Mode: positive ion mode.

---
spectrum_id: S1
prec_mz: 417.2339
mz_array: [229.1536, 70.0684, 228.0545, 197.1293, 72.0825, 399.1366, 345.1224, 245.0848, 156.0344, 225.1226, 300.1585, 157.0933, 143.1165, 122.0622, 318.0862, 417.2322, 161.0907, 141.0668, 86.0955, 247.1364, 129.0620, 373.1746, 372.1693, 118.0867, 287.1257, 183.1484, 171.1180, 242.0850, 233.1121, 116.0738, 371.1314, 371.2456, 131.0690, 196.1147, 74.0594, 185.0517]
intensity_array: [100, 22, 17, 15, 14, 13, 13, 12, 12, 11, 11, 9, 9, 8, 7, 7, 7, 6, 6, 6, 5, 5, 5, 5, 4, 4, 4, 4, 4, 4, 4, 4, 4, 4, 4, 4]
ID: Tentative composition C18H33N4O7+. Observed at 4.5 min.
Fragment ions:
- 417.2322 precursor
- 373.1746 C15H25N4O7+ loss of C3H8
- 233.1121 C9H17N2O5+ loss of C9H16N2O2
- 229.1536 C11H21N2O3+ loss of C7H12N2O4
- 225.1226 C11H17N2O3+ loss of C7H16N2O4
- 197.1293 C10H17N2O2+
- 183.1484 C10H19N2O+
- 171.1180 C13H15+
- 141.0668 C6H9N2O2+
- 118.0867 C5H12NO2+
- 86.0955 C5H12N+
Possible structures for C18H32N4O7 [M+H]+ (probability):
- CCC(C)C(NC(=O)C1CCCN1C(=O)C(NC(=O)C(N)CO)C(C)O)C(=O)O (in silico) 8%
- CCC(C)C(NC(=O)C1CCCN1C(=O)C(CO)NC(=O)C(N)C(C)O)C(=O)O (in silico) 4%
- other 88%

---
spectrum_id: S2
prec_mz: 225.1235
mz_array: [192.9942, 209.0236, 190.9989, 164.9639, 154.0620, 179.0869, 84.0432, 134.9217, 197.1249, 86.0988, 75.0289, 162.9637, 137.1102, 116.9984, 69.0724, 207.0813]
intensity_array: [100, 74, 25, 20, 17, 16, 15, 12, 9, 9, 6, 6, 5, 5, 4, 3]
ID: Tentative composition C11H17N2O3+. This scan alone may not settle the call. Some main peaks are unassigned, so the spectrum may be mixed. Observed at 4.5 min.

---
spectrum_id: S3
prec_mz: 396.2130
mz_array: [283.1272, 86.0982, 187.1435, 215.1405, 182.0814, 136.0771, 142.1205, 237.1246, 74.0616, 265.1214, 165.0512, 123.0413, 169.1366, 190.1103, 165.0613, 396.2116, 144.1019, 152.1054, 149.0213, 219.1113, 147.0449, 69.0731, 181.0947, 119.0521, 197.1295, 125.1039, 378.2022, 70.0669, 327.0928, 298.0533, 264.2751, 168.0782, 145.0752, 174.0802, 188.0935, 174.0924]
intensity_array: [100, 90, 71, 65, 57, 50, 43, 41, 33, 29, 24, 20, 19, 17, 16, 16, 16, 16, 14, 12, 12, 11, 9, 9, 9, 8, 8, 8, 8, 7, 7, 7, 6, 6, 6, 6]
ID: Tentatively Ile-Thr-Tyr, CCC(C)C(N)C(=O)NC(C(=O)NC(Cc1ccc(O)cc1)C(=O)O)C(C)O or a related isomer (C19H29N3O6, [M+H]+). Class: Polypeptides. Observed at 4.5 min.
Fragment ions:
- 396.2116 precursor
- 378.2022 C19H28N3O5+ loss of H2O
- 283.1272 C13H19N2O5+ loss of C6H11NO
- 265.1214 C18H17O2+ loss of CH13N3O4
- 237.1246 C12H17N2O3+ loss of C7H13NO3
- 219.1113 C12H15N2O2+ loss of C7H15NO4
- 215.1405 C10H19N2O3+ loss of C9H11NO3
- 197.1295 C10H17N2O2+ loss of C9H13NO4
- 190.1103 C11H14N2O+•
- 187.1435 C9H19N2O2+
- 182.0814 C9H12NO3+
- 174.0924 C11H12NO+
- 165.0512 C4H9N2O5+
- 147.0449 C9H7O2+
- 145.0752 C9H9N2+
- 144.1019 C7H14NO2+
Possible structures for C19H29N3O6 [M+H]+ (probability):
- Ile-Thr-Tyr, CCC(C)C(N)C(=O)NC(C(=O)NC(Cc1ccc(O)cc1)C(=O)O)C(C)O 8%
- Leu-Thr-Tyr, CC(C)CC(N)C(=O)NC(C(=O)NC(Cc1ccc(O)cc1)C(=O)O)C(C)O 6%
- other 86%

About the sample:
Source given for the study: vinegar
Instrument: Agilent 5977B,  TripleTOF5600
Material: commercial vinegar
Project: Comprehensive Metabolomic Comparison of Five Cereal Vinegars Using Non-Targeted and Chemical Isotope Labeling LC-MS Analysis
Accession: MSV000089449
